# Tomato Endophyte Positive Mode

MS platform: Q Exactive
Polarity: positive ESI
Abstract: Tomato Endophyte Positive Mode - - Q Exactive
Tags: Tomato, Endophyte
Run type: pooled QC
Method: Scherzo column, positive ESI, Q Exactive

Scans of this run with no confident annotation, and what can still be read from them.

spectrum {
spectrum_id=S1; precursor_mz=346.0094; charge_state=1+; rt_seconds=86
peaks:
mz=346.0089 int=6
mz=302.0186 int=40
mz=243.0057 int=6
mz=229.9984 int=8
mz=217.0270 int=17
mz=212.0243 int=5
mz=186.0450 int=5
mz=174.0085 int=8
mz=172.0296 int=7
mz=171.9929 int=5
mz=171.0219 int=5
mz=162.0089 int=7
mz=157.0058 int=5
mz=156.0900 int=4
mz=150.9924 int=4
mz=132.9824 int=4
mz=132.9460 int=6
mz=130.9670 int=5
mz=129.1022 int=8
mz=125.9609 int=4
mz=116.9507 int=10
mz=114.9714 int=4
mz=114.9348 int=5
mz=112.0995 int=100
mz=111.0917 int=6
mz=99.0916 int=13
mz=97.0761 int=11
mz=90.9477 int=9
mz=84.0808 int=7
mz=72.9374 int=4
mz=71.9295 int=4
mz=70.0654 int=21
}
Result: Neutral losses: CO2 to 302.0186. Fragments with one fitting formula: 129.1022 C6H13N2O+, 111.0917 C6H11N2+, 99.0916 C5H11N2+, 97.0761 C5H9N2+, 84.0808 C5H10N+, 70.0654 C4H8N+. Possible markers: 70.0654 (proline immonium).

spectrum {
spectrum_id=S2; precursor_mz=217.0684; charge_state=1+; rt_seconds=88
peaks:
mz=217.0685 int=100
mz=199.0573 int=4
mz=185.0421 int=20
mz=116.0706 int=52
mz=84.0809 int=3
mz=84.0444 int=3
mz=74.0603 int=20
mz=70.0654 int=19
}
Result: Neutral losses: CH4O to 185.0421. Fragments with one fitting formula: 74.0603 C3H8NO+, 70.0654 C4H8N+. Possible markers: 70.0654 (proline immonium).

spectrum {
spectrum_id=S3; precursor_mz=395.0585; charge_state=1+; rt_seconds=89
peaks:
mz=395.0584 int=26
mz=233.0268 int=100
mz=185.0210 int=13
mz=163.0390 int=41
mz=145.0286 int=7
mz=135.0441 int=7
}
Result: Tentatively 2-O-caffeoylglucaric acid, O=C(C=Cc1ccc(O)c(O)c1)OC(C(=O)O)C(O)C(O)C(O)C(=O)O (C15H16O11, [M+Na]+). Class: Organooxygen compounds. (p = 0.60).
Peaks:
135.0441 C8H7O2+
145.0286 C9H5O2+
163.0390 C9H7O3+
185.0210 C9H6NaO3+
233.0268 C6H10NaO8+ loss of C9H6O3
395.0584 C15H16NaO11+ (precursor)
Possible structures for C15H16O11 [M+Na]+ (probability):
2-O-caffeoylglucaric acid, O=C(C=Cc1ccc(O)c(O)c1)OC(C(=O)O)C(O)C(O)C(O)C(=O)O, p=60%
O=C(C=Cc1ccc(O)c(O)c1)OC(=O)C(O)C(O)C(O)C(O)C(=O)O, p=4%
other, p=36%

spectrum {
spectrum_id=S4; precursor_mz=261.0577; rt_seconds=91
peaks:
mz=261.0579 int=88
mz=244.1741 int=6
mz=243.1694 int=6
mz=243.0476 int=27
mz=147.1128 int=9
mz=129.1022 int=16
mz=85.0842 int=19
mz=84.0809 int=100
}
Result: Neutral losses: H2O to 243.0476.

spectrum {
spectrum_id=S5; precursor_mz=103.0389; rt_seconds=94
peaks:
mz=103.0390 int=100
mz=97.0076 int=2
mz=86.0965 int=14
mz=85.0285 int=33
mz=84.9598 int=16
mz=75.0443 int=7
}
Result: Neutral losses: H2O to 85.0285, CO to 75.0443. Fragments with one fitting formula: 85.0285 C4H5O2+, 75.0443 C3H7O2+.

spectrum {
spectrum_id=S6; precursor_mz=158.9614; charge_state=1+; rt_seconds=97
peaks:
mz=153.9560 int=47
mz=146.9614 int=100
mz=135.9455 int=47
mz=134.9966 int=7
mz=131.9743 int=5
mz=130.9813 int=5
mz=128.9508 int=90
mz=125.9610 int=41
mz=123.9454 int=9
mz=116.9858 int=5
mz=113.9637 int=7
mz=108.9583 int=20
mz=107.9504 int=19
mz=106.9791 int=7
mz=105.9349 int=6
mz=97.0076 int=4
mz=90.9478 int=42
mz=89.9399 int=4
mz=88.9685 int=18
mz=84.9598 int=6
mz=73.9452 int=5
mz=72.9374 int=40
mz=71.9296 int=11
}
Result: Reads as inorganic or metal-containing ion. (p = 0.80)

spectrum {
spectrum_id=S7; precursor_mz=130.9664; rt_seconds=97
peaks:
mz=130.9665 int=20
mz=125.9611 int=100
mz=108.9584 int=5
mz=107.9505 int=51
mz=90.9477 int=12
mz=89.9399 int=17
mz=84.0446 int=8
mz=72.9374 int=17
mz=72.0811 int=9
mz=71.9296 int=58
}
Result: Reads as inorganic or metal-containing ion. (p = 0.80)

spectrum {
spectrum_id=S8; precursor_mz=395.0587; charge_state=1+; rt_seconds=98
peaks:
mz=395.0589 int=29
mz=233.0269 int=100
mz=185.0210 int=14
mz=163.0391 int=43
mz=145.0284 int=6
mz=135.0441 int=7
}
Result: Tentatively 2-O-caffeoylglucaric acid, O=C(C=Cc1ccc(O)c(O)c1)OC(C(=O)O)C(O)C(O)C(O)C(=O)O (C15H16O11, [M+Na]+). Class: Organooxygen compounds. (p = 0.60).
Peaks:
135.0441 C8H7O2+
145.0284 C9H5O2+
163.0391 C9H7O3+
185.0210 C9H6NaO3+
233.0269 C6H10NaO8+ loss of C9H6O3
395.0589 C15H16NaO11+ (precursor)
Possible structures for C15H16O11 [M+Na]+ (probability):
2-O-caffeoylglucaric acid, O=C(C=Cc1ccc(O)c(O)c1)OC(C(=O)O)C(O)C(O)C(O)C(=O)O, p=60%
O=C(C=Cc1ccc(O)c(O)c1)OC(=O)C(O)C(O)C(O)C(O)C(=O)O, p=4%
other, p=36%
